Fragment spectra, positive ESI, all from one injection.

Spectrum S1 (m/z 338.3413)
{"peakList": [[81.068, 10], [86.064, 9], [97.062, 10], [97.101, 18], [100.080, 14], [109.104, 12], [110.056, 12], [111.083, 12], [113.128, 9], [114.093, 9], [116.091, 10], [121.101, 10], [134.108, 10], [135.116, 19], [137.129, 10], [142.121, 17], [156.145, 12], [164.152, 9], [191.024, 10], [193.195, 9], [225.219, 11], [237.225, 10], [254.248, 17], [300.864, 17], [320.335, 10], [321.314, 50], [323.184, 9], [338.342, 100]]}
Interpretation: Ion formula probably C22H44NO+. Retention 520 s.

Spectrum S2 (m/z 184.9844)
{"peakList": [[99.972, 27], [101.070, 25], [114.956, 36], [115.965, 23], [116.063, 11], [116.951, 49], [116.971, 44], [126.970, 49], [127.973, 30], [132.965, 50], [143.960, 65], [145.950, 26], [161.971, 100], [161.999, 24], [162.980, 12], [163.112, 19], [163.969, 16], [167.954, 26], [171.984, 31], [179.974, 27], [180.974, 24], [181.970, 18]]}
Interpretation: Reads as inorganic or metal-containing ion. A better scan would help confirm this. Confidence 0.76. Retention 572 s.

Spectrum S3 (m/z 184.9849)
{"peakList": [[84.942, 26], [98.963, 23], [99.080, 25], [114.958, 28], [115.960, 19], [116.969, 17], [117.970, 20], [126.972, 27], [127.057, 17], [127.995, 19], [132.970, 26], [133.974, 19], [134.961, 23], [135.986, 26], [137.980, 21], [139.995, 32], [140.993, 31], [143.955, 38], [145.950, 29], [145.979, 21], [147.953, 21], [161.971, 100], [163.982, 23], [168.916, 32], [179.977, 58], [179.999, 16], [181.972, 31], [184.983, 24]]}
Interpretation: Reads as inorganic or metal-containing ion. A better scan would help confirm this. Confidence 0.78. Retention 541 s.

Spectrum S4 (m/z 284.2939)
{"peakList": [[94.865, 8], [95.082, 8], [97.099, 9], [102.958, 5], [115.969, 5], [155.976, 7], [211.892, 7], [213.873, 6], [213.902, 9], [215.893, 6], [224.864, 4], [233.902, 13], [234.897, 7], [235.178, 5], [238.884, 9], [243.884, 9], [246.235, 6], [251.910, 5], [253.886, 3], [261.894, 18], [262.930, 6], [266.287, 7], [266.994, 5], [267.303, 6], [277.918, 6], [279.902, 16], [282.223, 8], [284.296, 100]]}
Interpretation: Ion formula probably C18H38NO+. Retention 527 s.

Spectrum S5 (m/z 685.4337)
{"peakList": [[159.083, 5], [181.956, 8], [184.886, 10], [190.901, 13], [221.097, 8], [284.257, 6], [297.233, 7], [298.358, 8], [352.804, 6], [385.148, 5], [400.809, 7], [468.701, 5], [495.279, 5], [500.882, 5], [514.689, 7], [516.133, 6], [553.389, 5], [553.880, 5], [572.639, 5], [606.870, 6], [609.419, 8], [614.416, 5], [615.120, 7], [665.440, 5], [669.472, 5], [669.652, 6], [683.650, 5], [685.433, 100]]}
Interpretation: Ion formula probably C42H63NaO4P+. This ion alone may not settle the call. Retention 547 s.

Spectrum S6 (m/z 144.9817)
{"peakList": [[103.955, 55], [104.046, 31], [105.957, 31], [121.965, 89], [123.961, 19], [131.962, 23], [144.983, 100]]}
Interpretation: Reads as inorganic or metal-containing ion. Confidence 0.80. Retention 548 s.

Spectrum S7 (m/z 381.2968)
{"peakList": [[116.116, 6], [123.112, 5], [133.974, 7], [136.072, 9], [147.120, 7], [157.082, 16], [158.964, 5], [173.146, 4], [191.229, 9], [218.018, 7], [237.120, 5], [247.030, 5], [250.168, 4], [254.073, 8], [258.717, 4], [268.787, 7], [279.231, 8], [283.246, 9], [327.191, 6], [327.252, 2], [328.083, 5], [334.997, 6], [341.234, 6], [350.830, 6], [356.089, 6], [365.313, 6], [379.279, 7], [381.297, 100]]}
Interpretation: Ion formula C21H42NaO4+; adduct and structure open. This ion alone may not settle the call. Retention 488 s.

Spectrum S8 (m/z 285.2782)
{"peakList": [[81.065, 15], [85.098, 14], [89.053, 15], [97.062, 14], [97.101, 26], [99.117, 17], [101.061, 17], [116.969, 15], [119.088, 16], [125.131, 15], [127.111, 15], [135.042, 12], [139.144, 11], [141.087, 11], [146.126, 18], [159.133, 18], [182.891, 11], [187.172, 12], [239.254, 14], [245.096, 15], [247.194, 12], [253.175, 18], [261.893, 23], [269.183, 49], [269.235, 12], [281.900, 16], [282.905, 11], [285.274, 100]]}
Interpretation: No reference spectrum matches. No formula scored well. Fragments with one fitting formula: 101.061 C5H9O2+, 99.117 C7H15+, 97.101 C7H13+. Retention 510 s.

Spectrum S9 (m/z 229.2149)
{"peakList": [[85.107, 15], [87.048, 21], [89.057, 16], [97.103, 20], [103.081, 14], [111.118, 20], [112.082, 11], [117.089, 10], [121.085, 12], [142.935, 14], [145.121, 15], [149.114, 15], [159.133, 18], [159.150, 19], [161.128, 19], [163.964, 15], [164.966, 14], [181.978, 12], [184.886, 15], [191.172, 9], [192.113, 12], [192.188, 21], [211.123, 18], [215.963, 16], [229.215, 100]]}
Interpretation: Ion formula probably C14H29O2+. A better scan would help confirm this. Some main peaks are unassigned, so the spectrum may be mixed. Retention 529 s.

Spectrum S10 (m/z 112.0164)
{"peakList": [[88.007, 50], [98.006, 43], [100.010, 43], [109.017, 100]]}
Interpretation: Ion formula CH7NO3P+; adduct and structure open. A better scan would help confirm this. Some main peaks are unassigned, so the spectrum may be mixed. Retention 580 s.

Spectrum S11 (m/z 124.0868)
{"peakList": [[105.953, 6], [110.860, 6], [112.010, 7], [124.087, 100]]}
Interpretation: Ion formula C6H10N3+; adduct and structure open. A better scan would help confirm this. Retention 565 s.

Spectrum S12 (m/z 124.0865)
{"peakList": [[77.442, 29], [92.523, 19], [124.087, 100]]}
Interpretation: Ion formula probably C6H10N3+. A better scan would help confirm this. Retention 493 s.

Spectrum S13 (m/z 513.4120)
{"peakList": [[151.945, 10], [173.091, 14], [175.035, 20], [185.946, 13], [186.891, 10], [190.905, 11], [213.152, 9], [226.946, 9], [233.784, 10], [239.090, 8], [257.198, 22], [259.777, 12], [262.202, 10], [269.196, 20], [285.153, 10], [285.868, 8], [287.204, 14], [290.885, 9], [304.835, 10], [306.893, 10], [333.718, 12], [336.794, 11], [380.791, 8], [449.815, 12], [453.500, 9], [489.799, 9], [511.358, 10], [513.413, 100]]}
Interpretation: Ion formula C28H58NaO6+; adduct and structure open. This ion alone may not settle the call. Some main peaks are unassigned, so the spectrum may be mixed. Retention 535 s.

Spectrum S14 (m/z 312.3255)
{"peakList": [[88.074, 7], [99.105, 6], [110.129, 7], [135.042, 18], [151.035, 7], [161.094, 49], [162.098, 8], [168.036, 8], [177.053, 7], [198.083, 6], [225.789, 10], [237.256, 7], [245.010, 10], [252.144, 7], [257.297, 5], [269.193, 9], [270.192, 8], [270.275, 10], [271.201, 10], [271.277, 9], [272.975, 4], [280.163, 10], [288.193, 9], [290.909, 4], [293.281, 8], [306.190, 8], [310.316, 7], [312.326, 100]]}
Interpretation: Ion formula probably C20H42NO+. The call may need more than this one scan. Retention 503 s.

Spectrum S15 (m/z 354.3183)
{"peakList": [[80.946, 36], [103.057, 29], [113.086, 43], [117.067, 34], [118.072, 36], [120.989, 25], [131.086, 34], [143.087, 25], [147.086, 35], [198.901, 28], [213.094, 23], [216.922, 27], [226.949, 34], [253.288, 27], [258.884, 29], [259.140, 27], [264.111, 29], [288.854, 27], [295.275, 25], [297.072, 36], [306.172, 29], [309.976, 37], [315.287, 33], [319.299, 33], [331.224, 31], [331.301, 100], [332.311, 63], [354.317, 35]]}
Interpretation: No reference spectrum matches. No formula scored well. Fragments with one fitting formula: 131.086 C10H11+. Retention 494 s.

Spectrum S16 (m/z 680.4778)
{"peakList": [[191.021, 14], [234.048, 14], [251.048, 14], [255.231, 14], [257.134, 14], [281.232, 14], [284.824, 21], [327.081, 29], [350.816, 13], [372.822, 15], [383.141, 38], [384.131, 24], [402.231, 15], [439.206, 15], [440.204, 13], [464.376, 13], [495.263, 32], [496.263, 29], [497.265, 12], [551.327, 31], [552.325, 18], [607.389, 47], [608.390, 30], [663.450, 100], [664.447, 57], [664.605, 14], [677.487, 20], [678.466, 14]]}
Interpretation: Ion formula probably C42H67NO4P+. A better scan would help confirm this. Confidence 0.84. Retention 549 s.
Assigned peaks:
- 664.447: C41H63NO4P+ loss of CH4
- 663.450: C42H64O4P+ loss of NH3
- 608.390: C37H55NO4P+ loss of C5H12
- 607.389: C38H56O4P+ loss of C4H11N
- 552.325: C33H47NO4P+
- 551.327: C34H48O4P+
- 496.263: C29H39NO4P+
- 495.263: C30H40O4P+
- 439.206: C26H32O4P+
- 383.141: C22H24O4P+
- 257.134: C20H17+

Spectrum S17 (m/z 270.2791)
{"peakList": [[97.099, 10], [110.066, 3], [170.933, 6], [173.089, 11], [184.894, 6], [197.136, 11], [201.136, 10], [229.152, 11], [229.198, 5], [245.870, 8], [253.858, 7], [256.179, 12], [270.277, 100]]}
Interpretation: Ion formula probably C17H36NO+. A better scan would help confirm this. Retention 509 s.

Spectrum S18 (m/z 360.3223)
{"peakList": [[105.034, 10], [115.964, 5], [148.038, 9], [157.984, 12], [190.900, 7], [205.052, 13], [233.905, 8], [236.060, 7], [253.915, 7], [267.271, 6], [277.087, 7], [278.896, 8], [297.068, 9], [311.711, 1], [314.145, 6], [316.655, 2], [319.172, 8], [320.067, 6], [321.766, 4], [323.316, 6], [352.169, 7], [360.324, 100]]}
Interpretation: Ion formula probably C22H43NNaO+. This ion alone may not settle the call. Retention 521 s.

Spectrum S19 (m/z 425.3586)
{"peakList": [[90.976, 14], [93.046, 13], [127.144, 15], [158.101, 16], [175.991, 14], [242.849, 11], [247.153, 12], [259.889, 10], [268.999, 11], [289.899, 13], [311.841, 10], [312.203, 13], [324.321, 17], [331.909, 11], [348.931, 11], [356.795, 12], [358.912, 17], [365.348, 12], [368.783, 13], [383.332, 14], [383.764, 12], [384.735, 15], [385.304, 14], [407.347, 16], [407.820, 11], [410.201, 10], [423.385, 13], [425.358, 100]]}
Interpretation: Ion formula probably C24H50NaO4+. This ion alone may not settle the call. Some main peaks are unassigned, so the spectrum may be mixed. Retention 538 s.

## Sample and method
Study organism: Homo sapiens
Mass spectrometer: maXis
Sample metadata: method: UPLC-Q-TOF maXis positive mode; material: personal beauty product
Title: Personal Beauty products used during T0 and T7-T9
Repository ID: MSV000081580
